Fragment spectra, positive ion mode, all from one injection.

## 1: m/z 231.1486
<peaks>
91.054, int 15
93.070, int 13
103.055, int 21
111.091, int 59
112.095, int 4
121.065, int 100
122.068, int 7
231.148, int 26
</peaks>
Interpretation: Tentative composition C14H19N2O+. This scan alone may not settle the call. It comes off at 2.7 min.
Peak formulas, by exact mass: m/z 231.148 C14H19N2O+ (precursor); m/z 121.065 C8H9O+; m/z 111.091 C6H11N2+; m/z 103.055 C8H7+; m/z 93.070 C7H9+; m/z 91.054 C7H7+

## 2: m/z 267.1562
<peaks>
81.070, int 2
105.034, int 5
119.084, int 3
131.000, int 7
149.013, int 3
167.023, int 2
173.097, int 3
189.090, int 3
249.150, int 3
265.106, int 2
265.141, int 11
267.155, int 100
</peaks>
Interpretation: Tentative composition C13H24NaO4+. This scan alone may not settle the call. It comes off at 3.2 min.

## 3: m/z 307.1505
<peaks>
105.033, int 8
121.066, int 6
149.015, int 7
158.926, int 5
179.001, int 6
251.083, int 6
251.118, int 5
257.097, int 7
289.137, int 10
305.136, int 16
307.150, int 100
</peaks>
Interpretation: Tentative composition C15H24NaO5+. This scan alone may not settle the call. It comes off at 3.5 min.

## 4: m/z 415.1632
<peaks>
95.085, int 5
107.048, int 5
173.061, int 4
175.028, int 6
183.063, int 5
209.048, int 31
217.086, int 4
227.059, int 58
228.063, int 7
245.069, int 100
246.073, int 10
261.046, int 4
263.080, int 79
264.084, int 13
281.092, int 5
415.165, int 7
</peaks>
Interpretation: Likely metal adduct ion. This scan alone may not settle the call. It comes off at 3.6 min.

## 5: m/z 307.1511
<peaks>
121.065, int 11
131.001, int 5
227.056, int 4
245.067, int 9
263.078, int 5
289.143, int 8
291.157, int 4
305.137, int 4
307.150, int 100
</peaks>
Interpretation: Tentative composition C15H24NaO5+. This scan alone may not settle the call. It comes off at 3.6 min.

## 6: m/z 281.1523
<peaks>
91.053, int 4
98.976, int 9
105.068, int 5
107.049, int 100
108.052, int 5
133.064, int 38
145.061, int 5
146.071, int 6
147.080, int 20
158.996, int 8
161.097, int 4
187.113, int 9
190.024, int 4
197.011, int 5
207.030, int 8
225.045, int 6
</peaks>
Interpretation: Tentative composition C19H21O2+. It comes off at 3.6 min.
Peak formulas, by exact mass: m/z 187.113 C13H15O+ (loss of C6H6O); m/z 147.080 C10H11O+; m/z 133.064 C9H9O+; m/z 107.049 C7H7O+

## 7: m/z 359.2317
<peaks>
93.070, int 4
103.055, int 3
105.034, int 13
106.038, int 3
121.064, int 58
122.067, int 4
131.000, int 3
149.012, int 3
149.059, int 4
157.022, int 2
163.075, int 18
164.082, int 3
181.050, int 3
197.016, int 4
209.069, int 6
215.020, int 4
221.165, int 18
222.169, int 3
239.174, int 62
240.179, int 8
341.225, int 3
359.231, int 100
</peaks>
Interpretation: C21H31N2O3+; most likely C21H30N2O3 as [M+H]+. No structure assigned. It comes off at 3.8 min.
Peak formulas, by exact mass: m/z 359.231 C21H31N2O3+ (precursor); m/z 341.225 C21H29N2O2+ (loss of H2O); m/z 239.174 C13H23N2O2+; m/z 221.165 C13H21N2O+; m/z 163.075 C10H11O2+; m/z 149.059 C9H9O2+; m/z 121.064 C8H9O+; m/z 105.034 C7H5O+; m/z 103.055 C8H7+; m/z 93.070 C7H9+

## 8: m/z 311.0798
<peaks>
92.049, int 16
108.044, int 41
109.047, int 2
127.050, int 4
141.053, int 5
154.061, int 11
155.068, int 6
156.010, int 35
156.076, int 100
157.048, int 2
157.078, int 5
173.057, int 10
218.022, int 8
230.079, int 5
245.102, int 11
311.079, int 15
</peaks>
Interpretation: [M+H]+ of C12H14N4O4S, probably Sulfadimethoxine, COc1cc(NS(=O)(=O)c2ccc(N)cc2)nc(OC)n1. Class: Benzene and substituted derivatives. It comes off at 3.9 min.
Peak formulas, by exact mass: m/z 311.079 C12H15N4O4S+ (precursor); m/z 245.102 C12H13N4O2+ (loss of H2O2S); m/z 173.057 C6H9N2O4+; m/z 156.076 C6H10N3O2+; m/z 154.061 C6H8N3O2+; m/z 108.044 C6H6NO+; m/z 92.049 C6H6N+
Structure candidates for C12H14N4O4S [M+H]+, most likely first: Sulfadimethoxine, COc1cc(NS(=O)(=O)c2ccc(N)cc2)nc(OC)n1: 0.79; sulphamoprine, COc1cc(OC)nc(NS(=O)(=O)c2ccc(N)cc2)n1: 0.09; Sulfadoxine, COc1ncnc(NS(=O)(=O)c2ccc(N)cc2)c1OC: 0.05; not listed: 0.07

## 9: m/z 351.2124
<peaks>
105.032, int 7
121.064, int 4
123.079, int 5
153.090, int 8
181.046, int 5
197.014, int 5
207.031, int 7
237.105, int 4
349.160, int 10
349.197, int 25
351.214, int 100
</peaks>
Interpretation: Tentative composition C18H32NaO5+. This scan alone may not settle the call. It comes off at 4.1 min.

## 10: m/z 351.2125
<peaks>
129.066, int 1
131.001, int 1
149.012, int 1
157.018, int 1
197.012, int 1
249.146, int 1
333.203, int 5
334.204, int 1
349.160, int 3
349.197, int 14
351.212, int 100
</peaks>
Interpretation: Tentative composition C18H32NaO5+. It comes off at 4.3 min.

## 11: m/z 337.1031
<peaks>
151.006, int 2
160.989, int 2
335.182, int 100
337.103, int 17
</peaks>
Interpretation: The ion is C18H18NaO5+. This ion alone may not settle the call. Much of the strong signal is not assigned to this ion. It comes off at 4.3 min.

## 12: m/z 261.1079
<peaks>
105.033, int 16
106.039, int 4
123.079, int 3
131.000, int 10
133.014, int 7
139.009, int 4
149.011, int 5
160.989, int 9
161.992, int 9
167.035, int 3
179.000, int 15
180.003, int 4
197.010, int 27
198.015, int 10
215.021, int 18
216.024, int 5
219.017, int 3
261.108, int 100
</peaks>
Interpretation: Tentative composition C13H18NaO4+. This ion alone may not settle the call. It comes off at 4.6 min.

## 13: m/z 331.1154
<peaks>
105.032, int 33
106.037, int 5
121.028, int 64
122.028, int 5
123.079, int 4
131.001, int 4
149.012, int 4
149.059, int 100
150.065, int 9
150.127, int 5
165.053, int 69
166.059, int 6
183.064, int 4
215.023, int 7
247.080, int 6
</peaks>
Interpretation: C18H19O6+; most likely C18H18O6 as [M+H]+. No structure assigned. Class: Benzene and substituted derivatives. It comes off at 5.2 min.
Peak formulas, by exact mass: m/z 149.059 C9H9O2+; m/z 123.079 C8H11O+; m/z 121.028 C7H5O2+
Structure candidates for C18H18O6 [M+H]+, most likely first: O=C(OCCOCCOC(=O)c1ccc(O)cc1)c1ccccc1 (in silico): 0.16; O=C(OCCOCCOC(=O)c1ccccc1O)c1ccccc1 (in silico): 0.03; not listed: 0.81

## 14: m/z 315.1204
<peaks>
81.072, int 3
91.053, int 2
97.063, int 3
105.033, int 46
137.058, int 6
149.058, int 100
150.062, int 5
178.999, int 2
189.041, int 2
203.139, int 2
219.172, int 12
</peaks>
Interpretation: Tentative composition C18H19O5+. This scan alone may not settle the call. Much of the strong signal is not assigned to this ion. It comes off at 5.3 min.

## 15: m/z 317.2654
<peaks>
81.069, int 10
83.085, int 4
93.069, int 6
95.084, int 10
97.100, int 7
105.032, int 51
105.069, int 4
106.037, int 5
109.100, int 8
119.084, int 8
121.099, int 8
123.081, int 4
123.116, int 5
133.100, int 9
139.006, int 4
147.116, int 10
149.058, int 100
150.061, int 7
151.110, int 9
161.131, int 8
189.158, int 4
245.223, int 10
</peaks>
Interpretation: C18H37O4+; most likely C18H36O4 as [M+H]+. No structure assigned. Much of the strong signal is not assigned to this ion. It comes off at 5.6 min.

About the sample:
Sample origin: Homo sapiens
MS platform: maXis
Preparation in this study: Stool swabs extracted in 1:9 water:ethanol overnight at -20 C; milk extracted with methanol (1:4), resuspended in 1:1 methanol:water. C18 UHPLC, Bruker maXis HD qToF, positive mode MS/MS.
Method: C18 RP-UHPLC, positive mode, Bruker maXis
Clinical group: preterm infant
Material: infant stool
Dataset: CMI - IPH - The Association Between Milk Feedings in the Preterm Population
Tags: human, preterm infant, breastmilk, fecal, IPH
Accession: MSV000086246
